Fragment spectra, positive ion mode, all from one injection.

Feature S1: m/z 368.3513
| 112.076 | 84 |
| 282.316 | 46 | (C19H40N+ (C4H6O2 lost))
| 296.315 | 43 |
| 298.310 | 120 | (C19H40NO+ (C4H6O lost))
| 310.311 | 56 | (C20H40NO+ (C3H6O lost))
| 322.346 | 120 | (C22H44N+ (CH2O2 lost))
| 323.331 | 425 | (C22H43O+ (CH3NO lost))
| 326.341 | 178 | (C21H44NO+ (C2H2O lost))
| 340.358 | 65 | (C22H46NO+ (CO lost))
| 350.341 | 999 | (C23H44NO+ (H2O lost))
Interpretation: Best ion formula, uncertain: C23H46NO2+. This scan alone may not settle the call. Observed at 34.9 min.

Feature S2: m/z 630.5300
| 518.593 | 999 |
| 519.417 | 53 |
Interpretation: Likely inorganic or metal-containing ion. Observed at 34.3 min.

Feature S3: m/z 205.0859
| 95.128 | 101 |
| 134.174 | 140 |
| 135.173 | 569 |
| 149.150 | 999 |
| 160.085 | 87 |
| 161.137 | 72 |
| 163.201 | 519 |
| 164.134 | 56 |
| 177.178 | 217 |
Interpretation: Best ion formula, uncertain: C12H13O3+. This scan alone may not settle the call. Much of the strong signal is not assigned to this ion. Observed at 34.4 min.

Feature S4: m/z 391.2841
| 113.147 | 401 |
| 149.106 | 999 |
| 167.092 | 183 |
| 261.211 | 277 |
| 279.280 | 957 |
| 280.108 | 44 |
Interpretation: Best ion formula, uncertain: C24H39O4+. This scan alone may not settle the call. Much of the strong signal is not assigned to this ion. Observed at 34.5 min.

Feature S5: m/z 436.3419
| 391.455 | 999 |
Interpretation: Best ion formula, uncertain: C26H46NO4+. Much of the strong signal is not assigned to this ion. Observed at 34.8 min.

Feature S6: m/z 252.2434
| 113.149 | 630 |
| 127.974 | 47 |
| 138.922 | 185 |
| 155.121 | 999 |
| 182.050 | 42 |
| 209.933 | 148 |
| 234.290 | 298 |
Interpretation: Ion formula C15H30N3+; adduct and structure open. This scan alone may not settle the call. Much of the strong signal is not assigned to this ion. Observed at 34.7 min.

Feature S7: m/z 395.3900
| 95.086 | 541 | (C7H11+)
| 97.101 | 713 | (C7H13+)
| 109.101 | 999 | (C8H13+)
| 111.117 | 719 | (C8H15+)
| 123.117 | 888 | (C9H15+)
| 137.132 | 555 | (C10H17+)
| 151.148 | 662 | (C11H19+)
| 165.164 | 271 | (C12H21+)
| 283.169 | 469 |
| 339.232 | 985 |
Interpretation: Ion C26H51O2+, likely [M+H]+ of C26H50O2; structure open. Observed at 34.7 min.

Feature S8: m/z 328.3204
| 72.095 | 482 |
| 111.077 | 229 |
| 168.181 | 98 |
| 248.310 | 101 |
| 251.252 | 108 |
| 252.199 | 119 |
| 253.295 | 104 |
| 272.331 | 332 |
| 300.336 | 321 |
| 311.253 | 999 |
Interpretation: Ion formula C20H42NO2+; adduct and structure open. Much of the strong signal is not assigned to this ion. Observed at 34.2 min.

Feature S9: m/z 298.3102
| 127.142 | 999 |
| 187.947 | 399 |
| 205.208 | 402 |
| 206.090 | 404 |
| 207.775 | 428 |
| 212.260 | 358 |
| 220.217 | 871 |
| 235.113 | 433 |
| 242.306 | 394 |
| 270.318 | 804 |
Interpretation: Best ion formula, uncertain: C19H40NO+. This scan alone may not settle the call. Much of the strong signal is not assigned to this ion. Observed at 34.3 min.

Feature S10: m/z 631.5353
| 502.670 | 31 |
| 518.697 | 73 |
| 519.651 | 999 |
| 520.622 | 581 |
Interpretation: Likely inorganic or metal-containing ion. This scan alone may not settle the call. Observed at 34.2 min.

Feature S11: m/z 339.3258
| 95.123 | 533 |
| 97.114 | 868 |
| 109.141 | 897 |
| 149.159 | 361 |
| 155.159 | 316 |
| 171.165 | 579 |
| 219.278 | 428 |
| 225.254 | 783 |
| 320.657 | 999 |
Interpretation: Best ion formula, uncertain: C22H43O2+. Much of the strong signal is not assigned to this ion. Observed at 34.9 min.

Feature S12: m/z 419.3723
| 95.085 | 313 | (C7H11+)
| 101.060 | 321 | (C5H9O2+)
| 109.101 | 319 | (C8H13+)
| 123.117 | 437 | (C9H15+)
| 131.070 | 815 | (C6H11O3+)
| 133.086 | 349 |
| 149.081 | 495 | (C6H13O4+)
| 195.135 | 326 |
| 307.260 | 350 |
| 363.244 | 999 |
Interpretation: Ion C24H51O5+, likely [M+H]+ of C24H50O5; structure open. Observed at 34.7 min.
Chance of each structure for C24H50O5 [M+H]+: 19% CC(C)CCCCCCCCCCCCCCCOCC(O)COCC(O)CO; 9% 3-(2-hydroxy-3-octadecoxypropoxy)propane-1,2-diol, CCCCCCCCCCCCCCCCCCOCC(O)COCC(O)CO; 72% other

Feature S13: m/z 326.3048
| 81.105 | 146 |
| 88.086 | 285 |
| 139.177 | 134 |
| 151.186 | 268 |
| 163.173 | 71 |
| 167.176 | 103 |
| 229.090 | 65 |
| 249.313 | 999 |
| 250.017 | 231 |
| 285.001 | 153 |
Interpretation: Ion formula C20H40NO2+; adduct and structure open. Much of the strong signal is not assigned to this ion. Observed at 34.9 min.

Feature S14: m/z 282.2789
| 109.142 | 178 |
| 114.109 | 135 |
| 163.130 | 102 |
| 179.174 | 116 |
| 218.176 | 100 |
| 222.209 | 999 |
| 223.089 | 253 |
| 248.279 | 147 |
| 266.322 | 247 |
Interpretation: Ion formula C18H36NO+; adduct and structure open. Much of the strong signal is not assigned to this ion. Observed at 34.9 min.

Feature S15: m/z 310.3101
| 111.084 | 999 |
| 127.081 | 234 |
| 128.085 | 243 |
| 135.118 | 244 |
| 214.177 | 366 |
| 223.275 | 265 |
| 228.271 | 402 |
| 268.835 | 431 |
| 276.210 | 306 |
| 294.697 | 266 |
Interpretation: Best ion formula, uncertain: C20H40NO+. This scan alone may not settle the call. Much of the strong signal is not assigned to this ion. Observed at 34.8 min.

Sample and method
Species: Homo sapiens
Acquired on: LTQ Orbitrap Velos
Treatment: mock infection
Material: primary human airway epithelial cells
Time: 48 h
Method: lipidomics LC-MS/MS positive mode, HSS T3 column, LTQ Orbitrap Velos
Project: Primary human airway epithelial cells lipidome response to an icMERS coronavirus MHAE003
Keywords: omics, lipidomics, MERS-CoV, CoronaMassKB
